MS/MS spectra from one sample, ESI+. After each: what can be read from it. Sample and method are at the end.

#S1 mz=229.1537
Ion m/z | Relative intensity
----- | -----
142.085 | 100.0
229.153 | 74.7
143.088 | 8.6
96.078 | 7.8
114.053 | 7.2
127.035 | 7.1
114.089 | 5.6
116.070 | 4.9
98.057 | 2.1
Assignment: Tentatively Tmap, CC(C(=O)N1CCCC1C(=O)[O-])[N+](C)(C)C (C11H21N2O3, [M]+). RT = 0.4 min.
Peak assignments: 96.078: C6H10N+ (C5H11NO3 lost); 114.053: C5H8NO2+ (C6H13NO lost); 116.070: C5H10NO2+ (C6H11NO lost); 142.085: C7H12NO2+ (C4H9NO lost); 229.153: C11H21N2O3+ (precursor)
Candidates, with the chance of each: Tmap, CC(C(=O)N1CCCC1C(=O)[O-])[N+](C)(C)C as [M]+ 0.69; C[N+](C)(C)CCC(=O)N1CCCC1C(=O)O as [M]+ (in silico) 0.03; none of these 0.28

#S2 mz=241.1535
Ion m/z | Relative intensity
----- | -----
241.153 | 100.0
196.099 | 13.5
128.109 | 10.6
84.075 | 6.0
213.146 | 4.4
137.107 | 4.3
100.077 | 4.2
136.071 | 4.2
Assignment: Ion formula C12H21N2O3+; adduct and structure open. This scan alone may not settle the call. RT = 0.4 min

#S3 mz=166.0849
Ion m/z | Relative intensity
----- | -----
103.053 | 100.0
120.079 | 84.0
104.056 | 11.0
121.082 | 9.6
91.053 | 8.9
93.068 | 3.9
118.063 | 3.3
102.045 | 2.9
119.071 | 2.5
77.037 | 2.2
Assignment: Tentatively Phenylalanine, NC(Cc1ccccc1)C(=O)O (C9H11NO2, [M+H]+). This scan alone may not settle the call. RT = 0.5 min.
Peak assignments: 91.053: C7H7+ (C2H5NO2 lost); 103.053: C8H7+ (CH5NO2 lost); 120.079: C8H10N+ (CH2O2 lost)
Candidates for C9H11NO2 [M+H]+, with the chance of each: Phenylalanine, NC(Cc1ccccc1)C(=O)O 0.59; none of these 0.41

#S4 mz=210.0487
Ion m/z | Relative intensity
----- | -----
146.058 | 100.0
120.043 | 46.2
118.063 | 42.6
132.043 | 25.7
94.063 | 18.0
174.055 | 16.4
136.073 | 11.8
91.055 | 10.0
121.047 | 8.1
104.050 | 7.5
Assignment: Ion formula C6H9N3NaO4+; adduct and structure open. This ion alone may not settle the call. Some main peaks are unassigned, so the spectrum may be mixed. RT = 0.5 min

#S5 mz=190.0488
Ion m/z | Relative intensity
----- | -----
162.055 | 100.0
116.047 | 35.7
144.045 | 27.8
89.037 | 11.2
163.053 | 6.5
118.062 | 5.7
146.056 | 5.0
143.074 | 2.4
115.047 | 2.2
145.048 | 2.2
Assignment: Likely Kynurenic acid, O=C(O)c1cc(=O)c2ccccc2[nH]1 (C10H7NO3, [M+H]+). Class: Quinolines and derivatives. RT = 1.3 min.
Peak assignments: 89.037: C7H5+ (C3H3NO3 lost); 116.047: C8H6N+ (C2H2O3 lost); 144.045: C9H6NO+ (CH2O2 lost); 162.055: C9H8NO2+ (CO lost)
Candidates for C10H7NO3 [M+H]+, with the chance of each: Kynurenic acid, O=C(O)c1cc(=O)c2ccccc2[nH]1 0.78; 8-hydroxy-2-quinolinecarboxylic acid, O=C(O)c1ccc2cccc(O)c2n1 0.05; none of these 0.17

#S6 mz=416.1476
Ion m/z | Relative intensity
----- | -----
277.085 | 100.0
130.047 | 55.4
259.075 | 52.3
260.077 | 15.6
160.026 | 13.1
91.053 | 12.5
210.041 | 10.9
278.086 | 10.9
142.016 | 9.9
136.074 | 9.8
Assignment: Tentative formulas, best first: C17H26N3O7S+ (100% of fragment height). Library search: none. RT = 1.6 min

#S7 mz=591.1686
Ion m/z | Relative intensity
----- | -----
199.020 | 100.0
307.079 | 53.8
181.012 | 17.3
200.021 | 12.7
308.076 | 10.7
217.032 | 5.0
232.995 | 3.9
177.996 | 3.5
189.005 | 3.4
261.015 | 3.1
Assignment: Best ion formula, uncertain: C26H32NaO14+. Class: Organooxygen compounds. RT = 2.6 min.
Peak assignments: 181.012: C8H5O5+

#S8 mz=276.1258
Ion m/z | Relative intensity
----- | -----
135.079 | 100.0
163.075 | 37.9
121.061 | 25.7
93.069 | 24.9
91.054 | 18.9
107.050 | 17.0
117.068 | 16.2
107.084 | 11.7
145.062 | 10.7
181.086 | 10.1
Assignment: Best ion formula, uncertain: C12H22NO4S+. RT = 2.7 min.
Peak assignments: 91.054: C7H7+ (C5H15NO4S lost); 93.069: C7H9+ (C5H13NO4S lost); 107.084: C8H11+ (C4H11NO4S lost); 117.068: C9H9+ (C3H13NO4S lost); 135.079: C9H11O+ (C3H11NO3S lost); 145.062: C10H9O+ (C2H13NO3S lost); 163.075: C10H11O2+ (C2H11NO2S lost)

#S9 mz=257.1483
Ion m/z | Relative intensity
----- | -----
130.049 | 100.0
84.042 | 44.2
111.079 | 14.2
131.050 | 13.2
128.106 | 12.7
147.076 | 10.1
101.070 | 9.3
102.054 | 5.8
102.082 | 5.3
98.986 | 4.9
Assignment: Ion formula C12H21N2O4+; adduct and structure open. Class: Carboxylic acids and derivatives. This scan alone may not settle the call. RT = 2.9 min.
Peak assignments: 101.070: C4H9N2O+ (C8H12O3 lost); 102.054: C4H8NO2+ (C8H13NO2 lost); 111.079: C7H11O+ (C5H10N2O3 lost); 128.106: C7H14NO+ (C5H7NO3 lost); 130.049: C5H8NO3+ (C7H13NO lost); 147.076: C5H11N2O3+ (C7H10O lost)
Candidates for C12H20N2O4 [M+H]+, with the chance of each: N(2)-[(2E)-3-methylhex-2-enoyl]-glutamine, CCCC(C)=CC(=O)NC(CCC(N)=O)C(=O)O 0.14; 5-amino-2-(hept-2-enoylamino)-5-oxopentanoic acid, CCCCC=CC(=O)NC(CCC(N)=O)C(=O)O (in silico) 0.05; none of these 0.81

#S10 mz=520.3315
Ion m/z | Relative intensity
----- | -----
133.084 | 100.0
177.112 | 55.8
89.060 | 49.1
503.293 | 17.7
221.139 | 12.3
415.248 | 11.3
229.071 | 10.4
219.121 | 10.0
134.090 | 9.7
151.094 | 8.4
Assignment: Likely undecaethylene glycol, OCCOCCOCCOCCOCCOCCOCCOCCOCCOCCOCCO (C22H46O12, [M+NH4]+). Class: Organooxygen compounds. RT = 3.2 min.
Peak assignments: 89.060: C4H9O2+ (*CCOCCO); 133.084: C6H13O3+ (*CCOCCOCCO); 151.094: C6H15O4+ (*OCCOCCOCCO); 177.112: C8H17O4+ (*CCOCCOCCOCCO); 219.121: C10H19O5+; 229.071: C10H13O6+; 415.248: C18H39O10+ (*OCCOCCOCCOCCOCCOCCOCCOCCOCCO)
Candidates for C22H46O12 [M+NH4]+, with the chance of each: undecaethylene glycol, OCCOCCOCCOCCOCCOCCOCCOCCOCCOCCOCCO 0.89; none of these 0.11

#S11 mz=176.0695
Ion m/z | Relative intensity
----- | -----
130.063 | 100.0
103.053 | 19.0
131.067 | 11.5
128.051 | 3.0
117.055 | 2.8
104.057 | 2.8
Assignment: Likely Indole-3-acetic acid, O=C(O)Cc1c[nH]c2ccccc12 (C10H9NO2, [M+H]+). Class: Indoles and derivatives. RT = 3.3 min.
Peak assignments: 103.053: C8H7+ (C2H3NO2 lost); 130.063: C9H8N+ indolylmethyl (quinolinium)
Candidates for C10H9NO2 [M+H]+, with the chance of each: Indole-3-acetic acid, O=C(O)Cc1c[nH]c2ccccc12 0.71; none of these 0.29

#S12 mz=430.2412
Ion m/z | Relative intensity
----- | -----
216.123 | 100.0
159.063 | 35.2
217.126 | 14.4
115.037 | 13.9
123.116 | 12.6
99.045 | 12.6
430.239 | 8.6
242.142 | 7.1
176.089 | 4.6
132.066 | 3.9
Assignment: Likely COC(=O)CCC(=O)OCCN1C(C)(C)CC(OC(=O)CCC(=O)OC)CC1(C)C (C21H35NO8, [M+H]+). Class: Carboxylic acids and derivatives. RT = 3.4 min.
Peak assignments: 99.045: C5H7O2+; 115.037: C5H7O3+ (*C(=O)CCC(=O)OC); 123.116: C9H15+; 159.063: C7H11O4+ (*CCOC(=O)CCC(=O)OC); 176.089: C7H14NO4+; 216.123: C10H18NO4+; 430.239: C21H36NO8+ (precursor)
Candidates for C21H35NO8 [M+H]+, with the chance of each: COC(=O)CCC(=O)OCCN1C(C)(C)CC(OC(=O)CCC(=O)OC)CC1(C)C 0.77; none of these 0.23

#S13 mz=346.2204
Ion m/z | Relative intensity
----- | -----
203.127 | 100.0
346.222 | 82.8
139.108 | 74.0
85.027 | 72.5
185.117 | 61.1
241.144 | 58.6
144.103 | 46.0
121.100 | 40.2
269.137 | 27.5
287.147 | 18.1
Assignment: Probably CAR 10:1;O2, C17H31NO6, as [M+H]+. RT = 3.4 min.
Peak assignments: 85.027: C4H5O2+; 121.100: C9H13+; 185.117: C10H17O3+ (C7H15NO3 lost); 203.127: C10H19O4+ (C7H13NO2 lost); 269.137: C14H21O5+ (C3H11NO lost); 287.147: C14H23O6+ (C3H9N lost); 346.222: C17H32NO6+ (precursor)

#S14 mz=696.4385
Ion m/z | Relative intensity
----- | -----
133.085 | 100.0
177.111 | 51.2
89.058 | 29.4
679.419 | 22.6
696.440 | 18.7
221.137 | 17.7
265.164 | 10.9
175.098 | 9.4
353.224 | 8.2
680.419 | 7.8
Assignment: Tentatively HO-PEG15-OH, OCCOCCOCCOCCOCCOCCOCCOCCOCCOCCOCCOCCOCCOCCOCCO (C30H62O16, [M+NH4]+). Class: Organooxygen compounds. RT = 3.5 min.
Peak assignments: 89.058: C4H9O2+; 133.085: C6H13O3+; 177.111: C8H17O4+; 221.137: C10H21O5+; 265.164: C12H25O6+; 353.224: C27H29+; 696.440: C30H66NO16+ (precursor)
Candidates for C30H62O16 [M+NH4]+, with the chance of each: HO-PEG15-OH, OCCOCCOCCOCCOCCOCCOCCOCCOCCOCCOCCOCCOCCOCCOCCO 0.69; none of these 0.31

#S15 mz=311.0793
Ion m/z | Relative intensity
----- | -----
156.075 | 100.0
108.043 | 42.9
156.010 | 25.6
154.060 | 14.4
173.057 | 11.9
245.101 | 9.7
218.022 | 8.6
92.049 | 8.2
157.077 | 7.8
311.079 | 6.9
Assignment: Likely Sulfadimethoxine, COc1cc(NS(=O)(=O)c2ccc(N)cc2)nc(OC)n1 (C12H14N4O4S, [M+H]+). Class: Benzene and substituted derivatives. RT = 3.8 min.
Peak assignments: 92.049: C6H6N+ (*c1ccc(N)cc1); 108.043: C6H6NO+; 154.060: C6H8N3O2+ (*Nc1cc(OC)nc(OC)n1); 156.010: C6H6NO2S+ (*S(=O)(=O)c1ccc(N)cc1); 156.075: C6H10N3O2+ (*Nc1cc(OC)nc(OC)n1); 218.022: C6H8N3O4S+ (*S(=O)(=O)Nc1cc(OC)nc(OC)n1); 245.101: C12H13N4O2+ (H2O2S lost); 311.079: C12H15N4O4S+ (precursor)
Candidates for C12H14N4O4S [M+H]+, with the chance of each: Sulfadimethoxine, COc1cc(NS(=O)(=O)c2ccc(N)cc2)nc(OC)n1 0.78; sulphamoprine, COc1cc(OC)nc(NS(=O)(=O)c2ccc(N)cc2)n1 0.09; Sulfadoxine, COc1ncnc(NS(=O)(=O)c2ccc(N)cc2)c1OC 0.05; none of these 0.08

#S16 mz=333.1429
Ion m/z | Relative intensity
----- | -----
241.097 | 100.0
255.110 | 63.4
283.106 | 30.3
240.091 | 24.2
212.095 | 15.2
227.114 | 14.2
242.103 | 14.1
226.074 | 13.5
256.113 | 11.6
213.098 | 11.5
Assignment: Likely formula C17H20N2O5 ([M+H]+, ion C17H21N2O5+). RT = 3.9 min.
Peak assignments: 241.097: C14H13N2O2+ (C3H8O3 lost); 255.110: C15H15N2O2+ (C2H6O3 lost); 283.106: C16H15N2O3+ (CH6O2 lost)

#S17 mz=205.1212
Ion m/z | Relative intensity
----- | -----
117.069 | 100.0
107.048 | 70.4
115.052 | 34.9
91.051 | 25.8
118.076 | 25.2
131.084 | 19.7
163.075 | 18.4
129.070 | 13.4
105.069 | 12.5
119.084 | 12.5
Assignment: Likely 2-Hydroxyibuprofen, CC(C(=O)O)c1ccc(CC(C)(C)O)cc1 (C13H18O3, [M+H-H2O]+). Class: Phenylpropanoic acids. RT = 3.9 min.
Peak assignments: 105.069: C8H9+ (C5H8O2 lost); 107.048: C7H7O+ (C6H10O lost); 115.052: C9H7+ (C4H10O2 lost); 117.069: C9H9+ (C4H8O2 lost); 119.084: C9H11+ (C4H6O2 lost); 129.070: C10H9+ (C3H8O2 lost); 131.084: C10H11+ (C3H6O2 lost); 163.075: C10H11O2+ (C3H6 lost)
Candidates for C13H18O3 [M+H-H2O]+, with the chance of each: 2-Hydroxyibuprofen, CC(C(=O)O)c1ccc(CC(C)(C)O)cc1 0.89; none of these 0.11

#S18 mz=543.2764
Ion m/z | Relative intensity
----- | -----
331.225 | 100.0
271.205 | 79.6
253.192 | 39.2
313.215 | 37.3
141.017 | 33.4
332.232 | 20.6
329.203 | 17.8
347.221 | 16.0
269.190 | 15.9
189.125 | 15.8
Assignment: Tentatively Cortolone-3-glucuronide, CC12CC(OC3OC(C(=O)O)C(O)C(O)C3O)CCC1CCC1C2C(=O)CC2(C)C1CCC2(O)C(O)CO or a related isomer (C27H42O11, [M+H]+). Class: Steroids and steroid derivatives. RT = 4.0 min.
Peak assignments: 141.017: C6H5O4+; 189.125: C13H17O+; 253.192: C19H25+; 269.190: C19H25O+; 271.205: C19H27O+; 313.215: C21H29O2+; 331.225: C21H31O3+; 347.221: C21H31O4+ (C6H12O7 lost)
Candidates for C27H42O11 [M+H]+, with the chance of each: CC12CCC(OC3OC(C(=O)O)C(O)C(O)C3O)CC1CCC1C2C(=O)CC2(C)C1CCC2(O)C(O)CO 0.23; Cortolone-3-glucuronide, CC12CC(OC3OC(C(=O)O)C(O)C(O)C3O)CCC1CCC1C2C(=O)CC2(C)C1CCC2(O)C(O)CO 0.13; CC12CCC(O)CC1CCC1C2C(O)CC2(C)C1CCC2(O)C(=O)COC1OC(C(=O)O)C(O)C(O)C1O 0.05; none of these 0.59

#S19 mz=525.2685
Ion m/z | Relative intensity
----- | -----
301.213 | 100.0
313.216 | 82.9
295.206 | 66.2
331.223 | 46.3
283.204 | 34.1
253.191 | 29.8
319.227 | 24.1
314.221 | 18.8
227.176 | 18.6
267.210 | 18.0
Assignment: Likely formula C27H40O10 ([M+H]+, ion C27H41O10+). Class: Steroids and steroid derivatives. RT = 4.1 min.
Peak assignments: 227.176: C17H23+; 253.191: C19H25+; 267.210: C20H27+; 283.204: C20H27O+; 301.213: C20H29O2+; 313.216: C21H29O2+; 319.227: C20H31O3+; 331.223: C21H31O3+ (C6H10O7 lost)
Candidates for C27H40O10 [M+H]+, with the chance of each: CC12CC(=O)C3C(CCC4CC(O)CCC43C)C1CCC2C(=O)COC1OC(C(=O)O)C(O)C(O)C1O 0.08; CC12CC(=O)C3C(CCC4CC(OC5OC(C(=O)O)C(O)C(O)C5O)CCC43C)C1CCC2C(=O)CO 0.07; CC12CCC(=O)CC1CCC1C2CCC2(C)C1CCC2(O)C(=O)COC1OC(C(=O)O)C(O)C(O)C1O (in silico) 0.03; none of these 0.82

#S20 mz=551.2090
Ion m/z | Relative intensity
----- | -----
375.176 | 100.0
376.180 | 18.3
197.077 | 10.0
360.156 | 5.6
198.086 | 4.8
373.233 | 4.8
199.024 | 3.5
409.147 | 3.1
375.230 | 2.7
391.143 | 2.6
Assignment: Best ion formula, uncertain: C25H36NaO12+. This scan alone may not settle the call. RT = 4.3 min.
Peak assignments: 197.077: C8H14NaO4+; 375.176: C19H28NaO6+ (C6H8O6 lost)

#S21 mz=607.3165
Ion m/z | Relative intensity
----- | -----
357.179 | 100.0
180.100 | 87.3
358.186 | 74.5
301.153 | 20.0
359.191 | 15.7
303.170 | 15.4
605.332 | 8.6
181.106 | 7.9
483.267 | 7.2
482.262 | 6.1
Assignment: Likely formula C33H42N4O7 ([M+H]+, ion C33H43N4O7+). Class: Tetrapyrroles and derivatives. This scan alone may not settle the call. RT = 4.5 min.
Peak assignments: 180.100: C10H14NO2+; 301.153: C17H21N2O3+

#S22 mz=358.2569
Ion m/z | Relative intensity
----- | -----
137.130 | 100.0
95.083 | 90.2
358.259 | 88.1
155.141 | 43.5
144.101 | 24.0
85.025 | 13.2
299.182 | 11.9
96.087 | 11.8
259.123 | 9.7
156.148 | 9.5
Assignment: Likely formula C19H35NO5 ([M+H]+, ion C19H36NO5+). RT = 4.6 min.
Peak assignments: 95.083: C7H11+; 137.130: C10H17+; 144.101: C7H14NO2+; 155.141: C10H19O+; 299.182: C16H27O5+ (C3H9N lost); 358.259: C19H36NO5+ (precursor)

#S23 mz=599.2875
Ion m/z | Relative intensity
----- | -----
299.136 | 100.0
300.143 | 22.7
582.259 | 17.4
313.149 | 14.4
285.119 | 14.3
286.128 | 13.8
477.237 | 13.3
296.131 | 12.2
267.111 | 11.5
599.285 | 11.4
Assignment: Best ion formula, uncertain: C34H39N4O6+. Class: Tetrapyrroles and derivatives. RT = 4.7 min.
Peak assignments: 267.111: C16H15N2O2+; 286.128: C13H20NO6+; 300.143: C14H22NO6+; 582.259: C34H36N3O6+ (NH3 lost); 599.285: C34H39N4O6+ (precursor)
Candidates for C34H38N4O6 [M+H]+, with the chance of each: CN1CCC23c4c5ccc(O)c4OC2C(=NN=C2CCC4(O)C6Cc7ccc(O)c8c7C4(CCN6C)C2O8)CCC3(O)C1C5 0.20; C=CC1=C(C)C(=Cc2[nH]c(Cc3[nH]c(C=C4NC(=O)C(C)=C4C=C)c(C)c3CCC(=O)OC)c(CCC(=O)O)c2C)NC1=O 0.09; C=CC1=C(C)C(=O)NC1=Cc1[nH]c(Cc2[nH]c(C=C3NC(=O)C(C)=C3C=C)c(C)c2CCC(=O)OC)c(CCC(=O)O)c1C 0.06; C=CC1=C(C)C(=Cc2[nH]c(Cc3[nH]c(C=C4NC(=O)C(C=C)=C4C)c(C)c3CCC(=O)OC)c(CCC(=O)O)c2C)NC1=O 0.04; none of these 0.61

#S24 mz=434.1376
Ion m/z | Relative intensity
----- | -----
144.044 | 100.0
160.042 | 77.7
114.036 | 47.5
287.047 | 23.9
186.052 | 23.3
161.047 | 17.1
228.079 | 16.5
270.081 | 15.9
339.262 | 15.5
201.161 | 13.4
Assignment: Tentatively COC(=O)C(NC(=O)c1c(-c2ccccc2)noc1C)C1NC(C(=O)O)C(C)(C)S1 or a related isomer (C20H23N3O6S, [M+H]+). RT = 4.8 min.
Peak assignments: 114.036: C5H8NS+; 144.044: C9H6NO+; 160.042: C6H10NO2S+; 201.161: C15H21+
Candidates for C20H23N3O6S [M+H]+, with the chance of each: COC(=O)C(NC(=O)c1c(-c2ccccc2)noc1C)C1NC(C(=O)O)C(C)(C)S1 0.25; none of these 0.75

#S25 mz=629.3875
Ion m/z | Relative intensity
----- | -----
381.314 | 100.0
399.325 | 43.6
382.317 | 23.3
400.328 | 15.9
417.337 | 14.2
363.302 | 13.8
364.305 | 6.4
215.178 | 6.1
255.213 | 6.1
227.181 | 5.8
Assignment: Likely formula C33H56O11 ([M+H]+, ion C33H57O11+). Some main peaks are unassigned, so the spectrum may be mixed. RT = 4.9 min

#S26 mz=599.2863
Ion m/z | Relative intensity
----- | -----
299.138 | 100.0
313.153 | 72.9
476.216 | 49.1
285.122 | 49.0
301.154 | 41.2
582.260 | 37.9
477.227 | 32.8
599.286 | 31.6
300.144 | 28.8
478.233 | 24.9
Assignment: Tentatively C=CC1=C(C)C(=Cc2[nH]c(Cc3[nH]c(C=C4NC(=O)C(C)=C4C=C)c(C)c3CCC(=O)O)c(CCC(=O)OC)c2C)NC1=O or a related isomer (C34H38N4O6, [M+H]+). Class: Tetrapyrroles and derivatives. RT = 5.1 min.
Peak assignments: 582.260: C34H36N3O6+ (NH3 lost); 599.286: C34H39N4O6+ (precursor)
Candidates for C34H38N4O6 [M+H]+, with the chance of each: C=CC1=C(C)C(=Cc2[nH]c(Cc3[nH]c(C=C4NC(=O)C(C)=C4C=C)c(C)c3CCC(=O)O)c(CCC(=O)OC)c2C)NC1=O 0.10; C=CC1=C(C)C(=O)NC1=Cc1[nH]c(Cc2[nH]c(C=C3NC(=O)C(C)=C3C=C)c(C)c2CCC(=O)OC)c(CCC(=O)O)c1C 0.04; none of these 0.86

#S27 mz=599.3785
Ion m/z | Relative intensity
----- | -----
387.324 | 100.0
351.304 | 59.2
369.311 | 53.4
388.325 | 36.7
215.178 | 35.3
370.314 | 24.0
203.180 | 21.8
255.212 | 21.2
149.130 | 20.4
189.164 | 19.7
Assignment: Likely formula C32H54O10 ([M+H]+, ion C32H55O10+). Class: Steroids and steroid derivatives. RT = 5.2 min.
Peak assignments: 149.130: C11H17+; 189.164: C14H21+; 203.180: C15H23+; 215.178: C16H23+; 255.212: C19H27+; 369.311: C26H41O+; 387.324: C26H43O2+

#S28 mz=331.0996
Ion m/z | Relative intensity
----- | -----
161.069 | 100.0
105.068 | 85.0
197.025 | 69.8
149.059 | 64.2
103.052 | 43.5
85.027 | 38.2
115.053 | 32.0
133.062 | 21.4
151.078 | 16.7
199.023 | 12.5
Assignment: Likely 4,4'-Sulfonylbis[2-(prop-2-en-1-yl)phenol], C=CCc1cc(S(=O)(=O)c2ccc(O)c(CC=C)c2)ccc1O (C18H18O4S, [M+H]+). Class: Benzene and substituted derivatives. RT = 5.2 min.
Peak assignments: 85.027: C4H5O2+; 103.052: C8H7+; 105.068: C8H9+; 115.053: C9H7+; 133.062: C9H9O+ (*c1ccc(O)c(CC=C)c1); 149.059: C9H9O2+ (C9H10O2S lost); 197.025: C9H9O3S+ (*S(=O)(=O)c1ccc(O)c(CC=C)c1)
Candidates for C18H18O4S [M+H]+, with the chance of each: 4,4'-Sulfonylbis[2-(prop-2-en-1-yl)phenol], C=CCc1cc(S(=O)(=O)c2ccc(O)c(CC=C)c2)ccc1O 0.76; 1-prop-2-enoxy-4-(4-prop-2-enoxyphenyl)sulfonylbenzene, C=CCOc1ccc(S(=O)(=O)c2ccc(OCC=C)cc2)cc1 0.12; none of these 0.12

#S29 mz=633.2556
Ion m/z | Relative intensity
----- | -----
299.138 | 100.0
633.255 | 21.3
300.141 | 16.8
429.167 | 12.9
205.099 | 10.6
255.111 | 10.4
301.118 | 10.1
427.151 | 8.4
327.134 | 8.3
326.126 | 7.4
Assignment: Best ion formula, uncertain: C33H37N4O9+. RT = 5.2 min.
Peak assignments: 205.099: C16H13+; 255.111: C15H15N2O2+; 326.126: C21H16N3O+; 633.255: C33H37N4O9+ (precursor)

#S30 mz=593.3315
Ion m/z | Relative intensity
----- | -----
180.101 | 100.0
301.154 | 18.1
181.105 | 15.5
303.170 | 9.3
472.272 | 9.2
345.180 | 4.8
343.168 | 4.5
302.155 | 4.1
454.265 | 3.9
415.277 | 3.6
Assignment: Tentatively Urobilinogen, CCC1=C(C)C(Cc2[nH]c(Cc3[nH]c(CC4NC(=O)C(C)=C4CC)c(C)c3CCC(=O)O)c(CCC(=O)O)c2C)NC1=O (C33H44N4O6, [M+H]+). Class: Tetrapyrroles and derivatives. RT = 5.2 min.
Peak assignments: 180.101: C10H14NO2+; 343.168: C24H23O2+; 472.272: C27H38NO6+ (C6H7N3 lost)
Candidates for C33H44N4O6 [M+H]+, with the chance of each: Urobilinogen, CCC1=C(C)C(Cc2[nH]c(Cc3[nH]c(CC4NC(=O)C(C)=C4CC)c(C)c3CCC(=O)O)c(CCC(=O)O)c2C)NC1=O 0.62; none of these 0.38

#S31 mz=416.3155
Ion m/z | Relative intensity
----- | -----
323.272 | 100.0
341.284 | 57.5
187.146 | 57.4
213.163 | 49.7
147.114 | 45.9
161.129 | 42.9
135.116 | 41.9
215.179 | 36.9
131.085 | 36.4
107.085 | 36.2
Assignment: Likely Glycolithocholic acid, CC(CCC(=O)NCC(=O)O)C1CCC2C3CCC4CC(O)CCC4(C)C3CCC12C or a close isomer (C26H43NO4, [M+H-H2O]+). Class: Steroids and steroid derivatives. RT = 5.2 min.
Peak assignments: 107.085: C8H11+; 131.085: C10H11+; 135.116: C10H15+; 187.146: C14H19+; 213.163: C16H21+; 215.179: C16H23+; 323.272: C24H35+ (C2H7NO3 lost); 341.284: C24H37O+ (C2H5NO2 lost)

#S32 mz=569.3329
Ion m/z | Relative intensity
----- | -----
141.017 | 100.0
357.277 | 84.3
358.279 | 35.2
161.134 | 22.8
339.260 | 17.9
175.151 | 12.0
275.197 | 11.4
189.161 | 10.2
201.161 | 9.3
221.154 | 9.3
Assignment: Tentatively CC(CCC(=O)O)C1CCC2C3C(O)CC4CC(OC5OC(C(=O)O)C(O)C(O)C5O)CCC4(C)C3CCC12C or a related isomer (C30H48O10, [M+H]+). Class: Steroids and steroid derivatives. RT = 5.3 min.
Peak assignments: 141.017: C6H5O4+; 189.161: C14H21+; 201.161: C15H21+; 221.154: C14H21O2+; 275.197: C18H27O2+; 357.277: C24H37O2+

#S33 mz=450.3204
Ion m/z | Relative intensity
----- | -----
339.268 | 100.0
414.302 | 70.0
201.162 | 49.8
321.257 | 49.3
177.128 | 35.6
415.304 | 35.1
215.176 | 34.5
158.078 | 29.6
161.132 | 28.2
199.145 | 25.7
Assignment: Likely Glycoursodeoxycholic acid, CC(CCC(=O)NCC(=O)O)C1CCC2C3C(O)CC4CC(O)CCC4(C)C3CCC12C (C26H43NO5, [M+H]+). Class: Steroids and steroid derivatives. RT = 5.3 min.
Peak assignments: 158.078: C7H12NO3+ (*C(C)CCC(=O)NCC(=O)O); 161.132: C12H17+; 177.128: C12H17O+; 199.145: C15H19+; 201.162: C15H21+; 215.176: C16H23+; 321.257: C24H33+ (C2H11NO5 lost); 339.268: C24H35O+ (C2H9NO4 lost); 414.302: C26H40NO3+ (2 H2O lost)
Candidates for C26H43NO5 [M+H]+, with the chance of each: Glycoursodeoxycholic acid, CC(CCC(=O)NCC(=O)O)C1CCC2C3C(O)CC4CC(O)CCC4(C)C3CCC12C 0.81; glycodeoxycholic acid, CC(CCC(=O)NCC(=O)O)C1CCC2C3CCC4CC(O)CCC4(C)C3CC(O)C12C 0.03; none of these 0.16

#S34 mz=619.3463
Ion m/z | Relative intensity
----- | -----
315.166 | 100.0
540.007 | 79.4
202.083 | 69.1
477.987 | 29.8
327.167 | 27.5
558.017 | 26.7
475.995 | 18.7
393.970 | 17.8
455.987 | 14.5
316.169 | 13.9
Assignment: Best ion formula, uncertain: C33H48N4NaO6+. This scan alone may not settle the call. RT = 5.4 min

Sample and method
Organism or sample type: Homo sapiens
Mass spectrometer: maXis
Material: plasma
Data set: S aureus infection biomarkers
Accession: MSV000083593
